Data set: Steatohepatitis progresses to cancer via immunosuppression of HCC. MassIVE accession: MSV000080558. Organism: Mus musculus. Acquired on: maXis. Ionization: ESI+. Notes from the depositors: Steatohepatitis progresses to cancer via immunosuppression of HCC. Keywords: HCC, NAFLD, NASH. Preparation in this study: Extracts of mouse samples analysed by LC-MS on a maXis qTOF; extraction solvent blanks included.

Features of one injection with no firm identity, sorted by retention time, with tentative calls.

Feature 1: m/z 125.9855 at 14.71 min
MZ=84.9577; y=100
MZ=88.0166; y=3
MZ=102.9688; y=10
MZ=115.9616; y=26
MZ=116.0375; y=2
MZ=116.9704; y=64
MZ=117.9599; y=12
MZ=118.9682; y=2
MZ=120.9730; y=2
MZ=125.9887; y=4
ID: Reads as inorganic or metal-containing ion. Confidence 0.80.

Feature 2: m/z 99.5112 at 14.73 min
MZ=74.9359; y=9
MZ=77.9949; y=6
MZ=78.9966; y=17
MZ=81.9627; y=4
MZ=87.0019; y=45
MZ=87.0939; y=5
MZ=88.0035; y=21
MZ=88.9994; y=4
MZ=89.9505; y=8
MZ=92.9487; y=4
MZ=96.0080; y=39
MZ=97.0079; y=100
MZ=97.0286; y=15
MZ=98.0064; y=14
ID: Unknown.

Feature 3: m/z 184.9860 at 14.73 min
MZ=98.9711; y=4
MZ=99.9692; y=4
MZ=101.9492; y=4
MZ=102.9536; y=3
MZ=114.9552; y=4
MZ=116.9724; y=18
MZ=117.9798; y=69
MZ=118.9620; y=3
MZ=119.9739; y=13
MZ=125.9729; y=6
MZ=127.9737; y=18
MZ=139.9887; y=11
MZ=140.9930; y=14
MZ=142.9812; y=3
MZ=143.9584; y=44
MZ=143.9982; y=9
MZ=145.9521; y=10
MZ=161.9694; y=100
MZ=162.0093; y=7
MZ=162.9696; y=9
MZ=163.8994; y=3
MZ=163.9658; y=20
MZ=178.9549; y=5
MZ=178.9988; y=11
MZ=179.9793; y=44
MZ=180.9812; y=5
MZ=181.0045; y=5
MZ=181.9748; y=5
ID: Reads as inorganic or metal-containing ion. Confidence 0.80.

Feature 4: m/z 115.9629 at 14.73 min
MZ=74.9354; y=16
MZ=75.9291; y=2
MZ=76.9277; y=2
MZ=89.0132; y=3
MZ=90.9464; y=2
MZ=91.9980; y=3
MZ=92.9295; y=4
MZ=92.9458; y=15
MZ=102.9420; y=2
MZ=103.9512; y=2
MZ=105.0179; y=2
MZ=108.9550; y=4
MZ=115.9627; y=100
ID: Reads as inorganic or metal-containing ion. A better scan would help confirm this. Confidence 0.72.

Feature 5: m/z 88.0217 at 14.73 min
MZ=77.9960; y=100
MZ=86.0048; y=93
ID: Ion formula C3H6NS+; adduct and structure open. A better scan would help confirm this.

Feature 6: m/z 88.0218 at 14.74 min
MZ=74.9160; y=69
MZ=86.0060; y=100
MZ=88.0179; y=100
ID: Ion formula C3H6NS+; adduct and structure open. A better scan would help confirm this.

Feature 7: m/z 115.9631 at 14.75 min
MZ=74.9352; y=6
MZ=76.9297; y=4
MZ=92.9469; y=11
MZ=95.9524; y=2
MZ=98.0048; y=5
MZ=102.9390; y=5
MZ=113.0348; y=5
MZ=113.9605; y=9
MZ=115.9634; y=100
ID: Reads as inorganic or metal-containing ion. Confidence 0.65.

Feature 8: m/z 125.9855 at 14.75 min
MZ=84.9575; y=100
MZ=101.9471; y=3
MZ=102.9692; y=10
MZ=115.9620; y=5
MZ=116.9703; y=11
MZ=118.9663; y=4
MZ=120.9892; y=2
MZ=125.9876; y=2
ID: Reads as calcium adduct ion (CaC3H4NO2+). Confidence 0.65.

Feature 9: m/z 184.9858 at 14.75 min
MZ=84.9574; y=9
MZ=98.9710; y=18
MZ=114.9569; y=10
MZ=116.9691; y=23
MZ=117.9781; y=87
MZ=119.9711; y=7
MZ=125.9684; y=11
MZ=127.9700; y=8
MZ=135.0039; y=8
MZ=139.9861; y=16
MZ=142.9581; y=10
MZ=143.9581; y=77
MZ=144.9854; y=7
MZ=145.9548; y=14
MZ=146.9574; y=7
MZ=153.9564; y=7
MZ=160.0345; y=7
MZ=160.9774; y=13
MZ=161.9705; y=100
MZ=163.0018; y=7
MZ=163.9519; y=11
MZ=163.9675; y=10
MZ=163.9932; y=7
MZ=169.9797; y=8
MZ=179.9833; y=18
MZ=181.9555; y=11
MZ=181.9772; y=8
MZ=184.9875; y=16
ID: Reads as inorganic or metal-containing ion. Confidence 0.80.

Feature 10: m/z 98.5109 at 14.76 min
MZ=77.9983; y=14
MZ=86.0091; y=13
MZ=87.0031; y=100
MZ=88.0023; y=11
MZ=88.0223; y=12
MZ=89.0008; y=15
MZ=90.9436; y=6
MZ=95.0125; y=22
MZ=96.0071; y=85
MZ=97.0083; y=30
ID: No confident match or formula.

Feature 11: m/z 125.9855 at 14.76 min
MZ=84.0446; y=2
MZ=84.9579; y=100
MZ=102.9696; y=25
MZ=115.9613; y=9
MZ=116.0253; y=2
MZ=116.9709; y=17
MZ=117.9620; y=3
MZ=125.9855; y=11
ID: Reads as inorganic or metal-containing ion. Confidence 0.80.

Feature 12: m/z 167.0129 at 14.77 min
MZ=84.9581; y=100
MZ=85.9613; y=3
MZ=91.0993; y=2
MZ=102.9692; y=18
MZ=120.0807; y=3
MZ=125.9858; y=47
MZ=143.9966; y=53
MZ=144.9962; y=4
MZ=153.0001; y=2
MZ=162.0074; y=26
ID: Reads as inorganic or metal-containing ion. Confidence 0.80.

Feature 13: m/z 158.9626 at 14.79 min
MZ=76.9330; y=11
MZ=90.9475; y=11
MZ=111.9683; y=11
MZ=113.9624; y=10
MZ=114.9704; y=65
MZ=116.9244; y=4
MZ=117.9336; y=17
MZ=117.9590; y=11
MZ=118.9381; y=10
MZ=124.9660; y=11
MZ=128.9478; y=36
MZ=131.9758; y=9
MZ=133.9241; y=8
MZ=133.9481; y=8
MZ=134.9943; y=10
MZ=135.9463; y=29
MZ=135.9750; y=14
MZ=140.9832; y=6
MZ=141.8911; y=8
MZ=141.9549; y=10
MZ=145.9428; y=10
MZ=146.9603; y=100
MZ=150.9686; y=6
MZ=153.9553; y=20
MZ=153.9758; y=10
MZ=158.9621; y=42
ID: Reads as inorganic or metal-containing ion. Confidence 0.80.

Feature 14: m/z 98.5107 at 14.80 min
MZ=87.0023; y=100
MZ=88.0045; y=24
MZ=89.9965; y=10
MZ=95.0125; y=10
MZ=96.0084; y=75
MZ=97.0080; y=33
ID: Unassigned.

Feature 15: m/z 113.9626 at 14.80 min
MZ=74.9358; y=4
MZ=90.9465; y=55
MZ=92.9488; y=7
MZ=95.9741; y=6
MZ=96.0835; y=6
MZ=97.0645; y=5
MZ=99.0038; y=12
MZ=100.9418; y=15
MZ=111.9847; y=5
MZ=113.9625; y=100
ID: Reads as inorganic or metal-containing ion. Confidence 0.80.

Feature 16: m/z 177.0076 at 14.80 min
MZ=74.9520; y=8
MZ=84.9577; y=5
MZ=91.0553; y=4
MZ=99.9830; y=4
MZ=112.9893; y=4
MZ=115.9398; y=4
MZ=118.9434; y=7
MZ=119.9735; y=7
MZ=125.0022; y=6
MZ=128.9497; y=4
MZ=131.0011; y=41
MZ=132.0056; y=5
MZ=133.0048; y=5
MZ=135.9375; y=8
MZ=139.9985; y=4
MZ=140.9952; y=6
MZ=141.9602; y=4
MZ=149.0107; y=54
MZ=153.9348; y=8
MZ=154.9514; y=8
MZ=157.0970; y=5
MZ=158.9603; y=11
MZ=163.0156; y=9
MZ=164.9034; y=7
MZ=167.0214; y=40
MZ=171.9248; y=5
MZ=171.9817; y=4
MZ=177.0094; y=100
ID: Reads as metal adduct ion. A better scan would help confirm this. Confidence 0.95.

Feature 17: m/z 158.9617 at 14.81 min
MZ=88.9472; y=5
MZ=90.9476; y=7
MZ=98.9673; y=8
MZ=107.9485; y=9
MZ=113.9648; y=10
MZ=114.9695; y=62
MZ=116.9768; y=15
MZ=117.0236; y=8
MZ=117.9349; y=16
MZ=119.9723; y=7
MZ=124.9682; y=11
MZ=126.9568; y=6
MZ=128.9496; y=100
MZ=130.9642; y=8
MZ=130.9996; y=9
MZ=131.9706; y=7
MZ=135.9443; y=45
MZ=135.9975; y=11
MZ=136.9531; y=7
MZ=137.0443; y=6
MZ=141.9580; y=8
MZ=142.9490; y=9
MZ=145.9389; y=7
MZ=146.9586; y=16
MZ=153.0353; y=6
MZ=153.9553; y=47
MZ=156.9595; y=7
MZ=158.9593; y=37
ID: Reads as inorganic or metal-containing ion. Confidence 0.80.

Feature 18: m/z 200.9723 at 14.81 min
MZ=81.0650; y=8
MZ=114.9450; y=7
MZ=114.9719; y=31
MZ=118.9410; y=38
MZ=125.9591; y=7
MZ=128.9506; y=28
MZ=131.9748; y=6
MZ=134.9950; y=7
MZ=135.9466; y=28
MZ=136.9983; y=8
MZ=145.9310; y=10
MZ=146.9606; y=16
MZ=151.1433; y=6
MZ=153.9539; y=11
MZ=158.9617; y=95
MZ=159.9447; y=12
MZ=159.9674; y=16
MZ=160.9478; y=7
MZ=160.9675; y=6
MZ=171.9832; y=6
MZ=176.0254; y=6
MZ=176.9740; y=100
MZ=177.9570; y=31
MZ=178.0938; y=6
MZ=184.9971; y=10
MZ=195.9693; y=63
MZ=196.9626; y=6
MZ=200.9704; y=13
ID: Reads as inorganic or metal-containing ion. Confidence 0.80.

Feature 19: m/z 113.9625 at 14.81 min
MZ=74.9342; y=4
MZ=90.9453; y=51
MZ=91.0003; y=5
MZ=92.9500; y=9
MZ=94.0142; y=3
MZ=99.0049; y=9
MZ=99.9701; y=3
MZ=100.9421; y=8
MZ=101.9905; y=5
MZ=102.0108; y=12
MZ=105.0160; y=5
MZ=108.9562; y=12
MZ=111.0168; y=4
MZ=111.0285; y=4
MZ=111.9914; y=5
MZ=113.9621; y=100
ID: Reads as inorganic or metal-containing ion. Confidence 0.80.
